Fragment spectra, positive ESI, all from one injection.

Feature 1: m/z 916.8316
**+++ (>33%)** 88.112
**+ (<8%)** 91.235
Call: Ion formula probably C58H110NO6+. This scan alone may not settle the call. Retention 840 s. Collision energy 22.5.

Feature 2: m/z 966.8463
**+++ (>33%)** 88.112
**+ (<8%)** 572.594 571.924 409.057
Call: Ion formula probably C62H112NO6+. This scan alone may not settle the call. Retention 840 s. Collision energy 22.5.

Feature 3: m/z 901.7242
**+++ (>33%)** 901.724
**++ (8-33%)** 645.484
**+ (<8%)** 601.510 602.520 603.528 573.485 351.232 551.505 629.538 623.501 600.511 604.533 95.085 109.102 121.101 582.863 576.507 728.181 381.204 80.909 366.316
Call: Ion formula probably C57H98NaO6+. This scan alone may not settle the call. Retention 839 s. Collision energy 22.5.
Peaks:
  901.724 C57H98NaO6+ (precursor)
  645.484 C41H66NaO4+
  551.505 C35H67O4+
  351.232 C24H31O2+
  121.101 C9H13+
  109.102 C8H13+
  95.085 C7H11+

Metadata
Organism or sample type: Homo sapiens
Instrument: Thermo Q Exactive Orbitrap
Time: 24 h
Treatment: desaturase inhibitor
Strain: HepG2
Method: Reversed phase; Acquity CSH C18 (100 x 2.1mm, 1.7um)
Material: HepG2 cells
Title: Monophasic lipidomics extraction in cancer cell line
